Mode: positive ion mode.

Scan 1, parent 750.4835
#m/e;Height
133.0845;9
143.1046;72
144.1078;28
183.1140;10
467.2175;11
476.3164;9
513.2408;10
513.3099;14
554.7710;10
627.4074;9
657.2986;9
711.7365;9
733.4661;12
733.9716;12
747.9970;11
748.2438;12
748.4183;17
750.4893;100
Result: Tentative composition C34H72NO16+. A better scan would help confirm this. RT = 4.4 min

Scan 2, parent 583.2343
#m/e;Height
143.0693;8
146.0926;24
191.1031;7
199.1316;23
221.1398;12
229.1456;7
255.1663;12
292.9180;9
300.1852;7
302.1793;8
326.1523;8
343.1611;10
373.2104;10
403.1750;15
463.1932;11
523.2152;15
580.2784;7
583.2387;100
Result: Tentative composition C28H39O13+. A better scan would help confirm this. RT = 4.4 min

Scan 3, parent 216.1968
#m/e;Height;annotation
109.1007;5;C8H13+
114.1009;3;
145.1017;4;
151.9347;3;
156.1795;6;
157.1780;3;
161.0164;4;
174.1863;91;C10H24NO+ loss of C2H2O
175.1905;22;
189.9668;5;
192.9552;5;
197.1547;3;
198.1847;20;C12H24NO+ loss of H2O
199.1725;4;
216.1975;100;precursor
Result: C12H26NO2+; most likely C12H25NO2 as [M+H]+. No structure assigned. A better scan would help confirm this. Confidence 0.79. RT = 4.4 min

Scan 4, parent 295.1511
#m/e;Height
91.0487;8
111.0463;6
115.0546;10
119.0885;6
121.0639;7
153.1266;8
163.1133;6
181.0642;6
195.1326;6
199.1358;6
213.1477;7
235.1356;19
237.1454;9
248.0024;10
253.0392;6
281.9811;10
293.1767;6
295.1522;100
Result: Tentative composition C14H24NaO5+. A better scan would help confirm this. RT = 4.4 min

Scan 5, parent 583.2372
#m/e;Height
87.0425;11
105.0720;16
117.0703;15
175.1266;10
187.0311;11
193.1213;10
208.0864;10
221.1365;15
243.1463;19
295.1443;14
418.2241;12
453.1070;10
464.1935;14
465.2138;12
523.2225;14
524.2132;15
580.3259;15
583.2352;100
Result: Tentative composition C28H39O13+. A better scan would help confirm this. RT = 4.4 min

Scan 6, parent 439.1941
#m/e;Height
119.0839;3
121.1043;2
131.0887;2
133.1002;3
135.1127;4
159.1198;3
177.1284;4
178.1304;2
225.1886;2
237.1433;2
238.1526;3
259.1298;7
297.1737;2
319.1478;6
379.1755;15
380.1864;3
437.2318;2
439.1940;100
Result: Tentative composition C20H32NaO9+. A better scan would help confirm this. RT = 4.5 min

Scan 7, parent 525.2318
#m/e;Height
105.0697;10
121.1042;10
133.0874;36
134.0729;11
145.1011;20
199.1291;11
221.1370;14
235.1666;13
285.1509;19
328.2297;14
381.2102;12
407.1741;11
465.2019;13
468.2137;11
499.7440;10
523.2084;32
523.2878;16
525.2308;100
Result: Tentative composition C24H38NaO11+. A better scan would help confirm this. RT = 4.5 min

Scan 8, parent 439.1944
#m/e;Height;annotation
95.0487;2;C6H7O+
119.0854;4;C9H11+
135.1161;3;C10H15+
150.1953;6;
157.1207;3;
165.0258;3;
168.1191;3;
177.1286;8;C12H17O+
199.1125;3;C14H15O+
259.1366;3;
319.1524;4;
320.1569;4;
321.1609;3;
379.1718;20;C18H28NaO7+ loss of C2H4O2
380.1743;4;
381.1877;4;C18H30NaO7+ loss of C2H2O2
437.1814;3;
439.1948;100;precursor
Result: Tentative composition C20H32NaO9+. A better scan would help confirm this. Confidence 0.81. RT = 4.5 min

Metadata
Organism: Homo sapiens
MS platform: maXis
Preparation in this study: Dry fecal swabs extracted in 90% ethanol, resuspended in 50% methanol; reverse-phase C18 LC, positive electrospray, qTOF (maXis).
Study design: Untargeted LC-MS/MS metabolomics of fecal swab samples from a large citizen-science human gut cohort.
Clinical group: unhealthy (not otherwise specified)
Material: feces
Extract: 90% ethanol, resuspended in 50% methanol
Data set: AmericanGut3K dataset
MassIVE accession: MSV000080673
